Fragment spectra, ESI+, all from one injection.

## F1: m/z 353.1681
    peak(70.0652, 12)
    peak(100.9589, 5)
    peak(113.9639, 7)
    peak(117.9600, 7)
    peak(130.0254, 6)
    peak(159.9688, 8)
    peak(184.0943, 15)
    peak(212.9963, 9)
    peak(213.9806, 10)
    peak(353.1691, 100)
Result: Composition C15H26N2NaO6+; not identified further. This ion alone may not settle the call. Observed at 4.8 min.

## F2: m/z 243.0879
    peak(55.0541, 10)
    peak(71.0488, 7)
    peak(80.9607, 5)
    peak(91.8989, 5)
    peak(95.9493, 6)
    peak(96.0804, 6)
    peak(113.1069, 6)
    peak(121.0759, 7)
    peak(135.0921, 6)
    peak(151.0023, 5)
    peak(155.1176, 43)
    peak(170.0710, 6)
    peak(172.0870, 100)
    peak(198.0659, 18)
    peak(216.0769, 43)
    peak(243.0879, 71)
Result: Tentatively lumichrome, Cc1cc2nc3[nH]c(=O)[nH]c(=O)c3nc2cc1C (C12H10N4O2, [M+H]+). Class: Pteridines and derivatives. (p = 0.56). Observed at 4.9 min.
Candidates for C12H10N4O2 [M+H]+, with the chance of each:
- lumichrome, Cc1cc2nc3[nH]c(=O)[nH]c(=O)c3nc2cc1C, p=0.56
- 7,9-dimethyl-1H-benzo[g]pteridine-2,4-dione, Cc1cc(C)c2nc3[nH]c(=O)[nH]c(=O)c3nc2c1, p=0.03
- none of these, p=0.41
Assigned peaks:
- 243.0879: C12H11N4O2+ precursor
- 216.0769: C11H10N3O2+ loss of HCN
- 198.0659: C11H8N3O+ loss of CH3NO
- 172.0870: C10H10N3+ loss of C2HNO2
- 170.0710: C10H8N3+ loss of C2H3NO2
- 71.0488: C4H7O+
- 55.0541: C4H7+

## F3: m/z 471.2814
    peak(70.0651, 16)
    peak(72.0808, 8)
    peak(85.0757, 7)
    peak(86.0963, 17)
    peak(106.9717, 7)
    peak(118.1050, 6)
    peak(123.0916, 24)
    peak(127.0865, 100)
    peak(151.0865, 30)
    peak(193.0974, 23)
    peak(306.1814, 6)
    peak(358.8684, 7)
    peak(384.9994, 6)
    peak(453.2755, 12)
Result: Tentative composition C22H39N4O7+. This scan alone may not settle the call. (p = 0.78). Observed at 4.9 min.
Assigned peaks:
- 306.1814: C16H24N3O3+
- 193.0974: C10H13N2O2+
- 151.0865: C8H11N2O+
- 127.0865: C6H11N2O+
- 123.0916: C7H11N2+
- 86.0963: C5H12N+
- 85.0757: C4H9N2+
- 72.0808: C4H10N+
- 70.0651: C4H8N+

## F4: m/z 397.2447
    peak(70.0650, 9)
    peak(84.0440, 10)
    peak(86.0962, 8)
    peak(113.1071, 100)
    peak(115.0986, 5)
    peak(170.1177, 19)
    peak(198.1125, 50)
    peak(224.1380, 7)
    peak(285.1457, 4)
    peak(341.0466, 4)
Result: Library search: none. Tentative formulas, best first: C19H33N4O5+, score 0.55. Top candidate: [M+H]+ of C19H32N4O5. Under C19H33N4O5+: peaks explained: 198.1125 C10H16NO3+, 170.1177 C9H16NO2+, 115.0986 C4H11N4+, 113.1071 C6H13N2+, 86.0962 C5H12N+, 84.0440 C4H6NO+, 70.0650 C4H8N+. Observed at 5.0 min.

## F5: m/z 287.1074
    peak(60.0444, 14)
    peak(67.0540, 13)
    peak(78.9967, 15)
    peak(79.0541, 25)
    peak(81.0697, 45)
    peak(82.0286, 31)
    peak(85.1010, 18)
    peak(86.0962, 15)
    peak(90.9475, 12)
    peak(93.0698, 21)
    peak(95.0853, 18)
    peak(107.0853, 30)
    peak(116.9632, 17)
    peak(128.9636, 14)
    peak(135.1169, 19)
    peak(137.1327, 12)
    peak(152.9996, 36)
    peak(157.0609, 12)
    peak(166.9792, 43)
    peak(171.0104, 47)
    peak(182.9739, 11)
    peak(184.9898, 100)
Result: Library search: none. Formula: undetermined. Fragments with one fitting formula: 157.0609 C6H9N2O3+, 137.1327 C10H17+, 135.1169 C10H15+, 107.0853 C8H11+, 95.0853 C7H11+, 93.0698 C7H9+, 86.0962 C5H12N+, 85.1010 C6H13+, 82.0286 C4H4NO+, 81.0697 C6H9+, 79.0541 C6H7+, 67.0540 C5H7+, 60.0444 C2H6NO+. Commonly read as 86.0962 (leucine or isoleucine immonium), though other structures fit. Observed at 5.0 min.

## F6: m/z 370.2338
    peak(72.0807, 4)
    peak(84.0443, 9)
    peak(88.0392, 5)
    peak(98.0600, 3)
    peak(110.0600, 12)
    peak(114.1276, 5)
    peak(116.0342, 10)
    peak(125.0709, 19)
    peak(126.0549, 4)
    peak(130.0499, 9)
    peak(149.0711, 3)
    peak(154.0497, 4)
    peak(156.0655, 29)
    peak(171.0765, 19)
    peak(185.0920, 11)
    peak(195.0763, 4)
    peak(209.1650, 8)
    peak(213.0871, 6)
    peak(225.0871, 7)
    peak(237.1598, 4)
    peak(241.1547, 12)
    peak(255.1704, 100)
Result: Tentative composition C18H32N3O5+. (p = 0.82). Observed at 5.0 min.
Assigned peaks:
- 255.1704: C13H23N2O3+
- 241.1547: C12H21N2O3+
- 225.0871: C10H13N2O4+
- 213.0871: C9H13N2O4+
- 209.1650: C12H21N2O+
- 185.0920: C8H13N2O3+
- 171.0765: C7H11N2O3+
- 156.0655: C7H10NO3+
- 130.0499: C5H8NO3+
- 126.0549: C6H8NO2+
- 125.0709: C6H9N2O+
- 116.0342: C4H6NO3+
- 114.1276: C7H16N+
- 110.0600: C6H8NO+
- 88.0392: C3H6NO2+
- 84.0443: C4H6NO+
- 72.0807: C4H10N+

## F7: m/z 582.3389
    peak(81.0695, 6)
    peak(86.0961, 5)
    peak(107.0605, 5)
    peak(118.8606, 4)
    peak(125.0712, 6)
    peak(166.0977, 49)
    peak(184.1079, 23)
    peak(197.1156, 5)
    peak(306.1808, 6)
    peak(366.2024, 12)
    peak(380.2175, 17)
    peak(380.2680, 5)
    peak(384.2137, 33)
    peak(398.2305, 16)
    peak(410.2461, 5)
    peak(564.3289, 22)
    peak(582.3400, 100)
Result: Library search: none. Tentative formulas, best first: C29H48N3O9+, score 0.57. Top candidate: [M+H]+ of C29H47N3O9. Under C29H48N3O9+: peaks explained: 564.3289 C29H46N3O8+, 384.2137 C18H30N3O6+, 380.2175 C19H30N3O5+, 366.2024 C18H28N3O5+, 306.1808 C16H24N3O3+, 184.1079 C8H14N3O2+, 166.0977 C8H12N3O+, 125.0712 C6H9N2O+, 107.0605 C6H7N2+, 86.0961 C5H12N+, 81.0695 C6H9+. Neutral losses: H2O to 564.3289. Observed at 5.1 min.

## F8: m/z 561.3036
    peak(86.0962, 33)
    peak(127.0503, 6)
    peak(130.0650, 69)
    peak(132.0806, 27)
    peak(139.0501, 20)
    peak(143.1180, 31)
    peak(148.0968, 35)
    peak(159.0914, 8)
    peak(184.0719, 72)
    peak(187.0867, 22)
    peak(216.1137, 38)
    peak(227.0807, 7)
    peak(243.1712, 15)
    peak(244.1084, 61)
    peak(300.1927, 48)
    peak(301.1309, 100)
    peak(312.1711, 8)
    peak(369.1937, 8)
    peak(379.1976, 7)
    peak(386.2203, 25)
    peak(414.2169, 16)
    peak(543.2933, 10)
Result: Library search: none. Tentative formulas, best first: C27H41N6O7+, score 0.17. Neutral losses: H2O to 543.2933. Fragments with one fitting formula: 159.0914 C10H11N2+, 148.0968 C6H14NO3+, 143.1180 C7H15N2O+, 139.0501 C6H7N2O2+, 132.0806 C9H10N+, 130.0650 C9H8N+, 127.0503 C5H7N2O2+, 86.0962 C5H12N+. Commonly read as 130.0650 (indole methylene), though other structures fit. Observed at 5.1 min.

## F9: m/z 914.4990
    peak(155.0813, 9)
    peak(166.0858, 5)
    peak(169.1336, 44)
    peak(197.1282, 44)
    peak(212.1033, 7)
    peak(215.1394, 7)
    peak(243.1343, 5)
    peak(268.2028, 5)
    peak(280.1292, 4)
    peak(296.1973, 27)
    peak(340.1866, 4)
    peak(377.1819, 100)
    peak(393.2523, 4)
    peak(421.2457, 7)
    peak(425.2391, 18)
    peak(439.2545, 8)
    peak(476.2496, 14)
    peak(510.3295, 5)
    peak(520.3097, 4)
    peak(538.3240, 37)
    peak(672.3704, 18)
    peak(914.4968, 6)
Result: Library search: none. Formula: undetermined. Fragments with one fitting formula: 169.1336 C9H17N2O+, 155.0813 C7H11N2O2+. Observed at 5.2 min.

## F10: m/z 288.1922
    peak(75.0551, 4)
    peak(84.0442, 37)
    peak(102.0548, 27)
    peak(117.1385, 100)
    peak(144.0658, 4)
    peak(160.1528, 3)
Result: Tentative composition C13H26N3O4+. (p = 0.52). Observed at 5.2 min.
Assigned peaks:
- 117.1385: C6H17N2+
- 102.0548: C4H8NO2+
- 84.0442: C4H6NO+
- 75.0551: C2H7N2O+

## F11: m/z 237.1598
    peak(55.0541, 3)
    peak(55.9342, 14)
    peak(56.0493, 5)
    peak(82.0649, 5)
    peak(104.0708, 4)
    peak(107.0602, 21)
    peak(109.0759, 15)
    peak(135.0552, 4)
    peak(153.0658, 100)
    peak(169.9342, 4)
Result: Ion C13H21N2O2+, likely [M+H]+ of C13H20N2O2; structure open. (p = 0.89). Observed at 5.2 min.
Assigned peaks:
- 153.0658: C7H9N2O2+ loss of C6H12
- 109.0759: C6H9N2+
- 107.0602: C6H7N2+
- 82.0649: C5H8N+
- 56.0493: C3H6N+

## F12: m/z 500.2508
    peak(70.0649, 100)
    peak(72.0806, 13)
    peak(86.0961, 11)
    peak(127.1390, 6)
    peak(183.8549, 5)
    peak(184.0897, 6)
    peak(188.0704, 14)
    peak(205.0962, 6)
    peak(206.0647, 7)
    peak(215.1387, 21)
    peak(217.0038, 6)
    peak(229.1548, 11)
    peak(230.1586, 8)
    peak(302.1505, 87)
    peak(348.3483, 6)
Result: Tentative composition C25H34N5O6+. (p = 0.81). Observed at 5.3 min.
Candidates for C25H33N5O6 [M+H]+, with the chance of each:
- CC(O)C(NC(=O)C1CCCN1)C(=O)N1CCCC1C(=O)NC(Cc1c[nH]c2ccccc12)C(=O)O (in silico), p=0.09
- CCC(NC(=O)C(C)NC(C)=O)C(=O)N1CCCC1C(=O)NC(Cc1c[nH]c2ccccc12)C(=O)O (in silico), p=0.03
- none of these, p=0.88
Assigned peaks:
- 302.1505: C16H20N3O3+
- 229.1548: C11H21N2O3+
- 215.1387: C10H19N2O3+
- 205.0962: C11H13N2O2+
- 188.0704: C11H10NO2+
- 86.0961: C5H12N+
- 72.0806: C4H10N+
- 70.0649: C4H8N+

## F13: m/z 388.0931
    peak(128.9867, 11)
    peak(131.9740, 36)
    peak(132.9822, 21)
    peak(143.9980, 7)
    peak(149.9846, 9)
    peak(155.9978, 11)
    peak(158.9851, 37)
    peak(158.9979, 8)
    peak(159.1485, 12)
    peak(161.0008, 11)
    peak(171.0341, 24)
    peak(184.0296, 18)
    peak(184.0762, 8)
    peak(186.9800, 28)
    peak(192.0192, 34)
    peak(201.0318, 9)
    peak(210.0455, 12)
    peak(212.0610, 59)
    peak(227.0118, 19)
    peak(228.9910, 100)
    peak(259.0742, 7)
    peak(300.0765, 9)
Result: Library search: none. Formula: undetermined. Neutral losses: C6H8O6 to 212.0610. Observed at 5.3 min.

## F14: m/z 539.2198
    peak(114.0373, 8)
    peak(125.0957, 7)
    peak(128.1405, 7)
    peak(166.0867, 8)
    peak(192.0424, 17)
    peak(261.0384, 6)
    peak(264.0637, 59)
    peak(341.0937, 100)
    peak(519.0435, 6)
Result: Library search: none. Formula: undetermined. Fragments with one fitting formula: 166.0867 C9H12NO2+, 125.0957 C8H13O+. Observed at 5.3 min.

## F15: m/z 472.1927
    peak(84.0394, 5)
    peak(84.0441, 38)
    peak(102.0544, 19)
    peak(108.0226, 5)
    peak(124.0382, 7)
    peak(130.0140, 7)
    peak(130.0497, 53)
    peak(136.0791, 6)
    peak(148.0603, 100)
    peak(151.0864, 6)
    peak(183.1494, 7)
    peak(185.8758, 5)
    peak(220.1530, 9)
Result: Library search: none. Formula: undetermined. Fragments with one fitting formula: 151.0864 C8H11N2O+, 148.0603 C5H10NO4+, 130.0497 C5H8NO3+, 102.0544 C4H8NO2+, 84.0441 C4H6NO+. Commonly read as 84.0441 (glutamate or glutamine fragment), though other structures fit. Observed at 5.5 min.

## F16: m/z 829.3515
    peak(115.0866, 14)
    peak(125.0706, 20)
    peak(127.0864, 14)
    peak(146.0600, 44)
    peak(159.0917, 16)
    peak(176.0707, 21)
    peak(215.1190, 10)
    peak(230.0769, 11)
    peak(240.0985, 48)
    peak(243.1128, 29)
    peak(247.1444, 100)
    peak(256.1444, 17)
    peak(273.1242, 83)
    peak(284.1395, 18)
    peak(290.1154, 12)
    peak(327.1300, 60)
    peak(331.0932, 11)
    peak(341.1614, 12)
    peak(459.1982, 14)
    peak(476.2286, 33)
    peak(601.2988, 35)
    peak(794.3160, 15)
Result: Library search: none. Formula: undetermined. Fragments with one fitting formula: 159.0917 C10H11N2+, 127.0864 C6H11N2O+, 125.0706 C6H9N2O+, 115.0866 C5H11N2O+. Commonly read as 159.0917 (tryptophan immonium), though other structures fit. Observed at 5.5 min.

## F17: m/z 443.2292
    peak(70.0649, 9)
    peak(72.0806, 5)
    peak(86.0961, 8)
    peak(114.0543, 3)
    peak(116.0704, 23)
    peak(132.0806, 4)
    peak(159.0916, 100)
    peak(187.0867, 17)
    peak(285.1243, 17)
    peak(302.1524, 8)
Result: Ion C23H31N4O5+, likely [M+H]+ of C23H30N4O5; structure open. (p = 0.78). Observed at 5.6 min.
Candidates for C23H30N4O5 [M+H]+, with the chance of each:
- CCC(C)C(NC=O)C(=O)NC(Cc1c[nH]c2ccccc12)C(=O)N1CCCC1C(=O)O (in silico), p=0.13
- CC(=O)NC(C(=O)NC(Cc1c[nH]c2ccccc12)C(=O)N1CCCC1C(=O)O)C(C)C (in silico), p=0.03
- none of these, p=0.84
Assigned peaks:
- 285.1243: C16H17N2O3+
- 187.0867: C11H11N2O+
- 159.0916: C10H11N2+
- 132.0806: C9H10N+
- 116.0704: C5H10NO2+
- 86.0961: C5H12N+
- 72.0806: C4H10N+
- 70.0649: C4H8N+

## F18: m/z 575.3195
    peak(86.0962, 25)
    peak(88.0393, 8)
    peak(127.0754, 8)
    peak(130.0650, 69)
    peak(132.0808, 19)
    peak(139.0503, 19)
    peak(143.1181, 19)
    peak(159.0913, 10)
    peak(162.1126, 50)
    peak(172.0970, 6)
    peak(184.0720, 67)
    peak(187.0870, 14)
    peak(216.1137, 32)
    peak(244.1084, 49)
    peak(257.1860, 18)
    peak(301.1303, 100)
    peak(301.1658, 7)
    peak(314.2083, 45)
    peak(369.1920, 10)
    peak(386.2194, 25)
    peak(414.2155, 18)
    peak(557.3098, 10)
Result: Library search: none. Tentative formulas, best first: C28H43N6O7+, score 0.21. Fragments with one fitting formula: 172.0970 C8H14NO3+, 162.1126 C7H16NO3+, 159.0913 C10H11N2+, 143.1181 C7H15N2O+, 139.0503 C6H7N2O2+, 132.0808 C9H10N+, 130.0650 C9H8N+, 127.0754 C7H11O2+, 88.0393 C3H6NO2+, 86.0962 C5H12N+. Commonly read as 130.0650 (indole methylene), though other structures fit. Observed at 5.6 min.

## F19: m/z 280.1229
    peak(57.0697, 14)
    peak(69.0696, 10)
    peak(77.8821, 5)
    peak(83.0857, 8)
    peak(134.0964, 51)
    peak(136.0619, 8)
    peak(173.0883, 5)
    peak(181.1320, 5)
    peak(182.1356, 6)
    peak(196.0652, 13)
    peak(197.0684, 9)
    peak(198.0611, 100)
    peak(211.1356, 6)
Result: Composition C12H18N5OS+; not identified further. This scan alone may not settle the call. Much of the strong signal is not assigned to this ion. Observed at 5.6 min.

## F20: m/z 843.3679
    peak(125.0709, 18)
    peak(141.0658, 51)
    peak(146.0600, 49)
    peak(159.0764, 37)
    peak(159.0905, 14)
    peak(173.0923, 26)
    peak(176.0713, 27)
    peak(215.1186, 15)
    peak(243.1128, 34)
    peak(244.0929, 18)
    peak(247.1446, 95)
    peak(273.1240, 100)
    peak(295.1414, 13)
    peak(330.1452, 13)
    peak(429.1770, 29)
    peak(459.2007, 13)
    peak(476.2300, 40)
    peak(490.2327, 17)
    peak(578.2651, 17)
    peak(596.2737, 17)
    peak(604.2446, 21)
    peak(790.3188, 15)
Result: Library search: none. Formula: undetermined. Fragments with one fitting formula: 173.0923 C7H13N2O3+, 159.0764 C6H11N2O3+, 141.0658 C6H9N2O2+, 125.0709 C6H9N2O+. Observed at 5.7 min.

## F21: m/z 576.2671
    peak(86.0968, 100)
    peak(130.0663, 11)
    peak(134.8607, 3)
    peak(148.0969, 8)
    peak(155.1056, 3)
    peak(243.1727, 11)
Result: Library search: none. Formula: undetermined. Fragments with one fitting formula: 148.0969 C6H14NO3+, 86.0968 C5H12N+. Commonly read as 86.0968 (leucine or isoleucine immonium), though other structures fit. Observed at 5.7 min.

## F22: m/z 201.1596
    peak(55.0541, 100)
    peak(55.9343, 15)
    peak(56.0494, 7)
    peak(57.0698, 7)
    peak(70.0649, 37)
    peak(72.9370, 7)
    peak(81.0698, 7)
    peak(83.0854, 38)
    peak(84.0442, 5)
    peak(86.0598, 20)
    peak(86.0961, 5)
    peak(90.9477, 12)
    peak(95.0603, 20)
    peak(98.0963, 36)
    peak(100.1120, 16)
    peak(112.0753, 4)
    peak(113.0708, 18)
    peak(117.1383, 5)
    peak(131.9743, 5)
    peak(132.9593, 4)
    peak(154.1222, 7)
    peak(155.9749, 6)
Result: Ion C10H21N2O2+, likely [M+H]+ of C10H20N2O2; structure open. (p = 0.81). Observed at 5.7 min.
Assigned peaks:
- 154.1222: C9H16NO+ loss of CH5NO
- 117.1383: C6H17N2+ loss of C4H4O2
- 113.0708: C5H9N2O+ loss of C5H12O
- 112.0753: C6H10NO+ loss of C4H11NO
- 100.1120: C6H14N+
- 98.0963: C6H12N+
- 95.0603: C5H7N2+
- 86.0961: C5H12N+
- 86.0598: C4H8NO+
- 84.0442: C4H6NO+
- 83.0854: C6H11+
- 81.0698: C6H9+
- 70.0649: C4H8N+
- 57.0698: C4H9+
- 56.0494: C3H6N+
- 55.0541: C4H7+

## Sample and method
Sample origin: Amycolatopsis japonicum
Mass spectrometer: Orbitrap ID-X
Preparation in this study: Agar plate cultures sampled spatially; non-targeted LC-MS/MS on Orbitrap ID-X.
Setting: agar plate
Dataset: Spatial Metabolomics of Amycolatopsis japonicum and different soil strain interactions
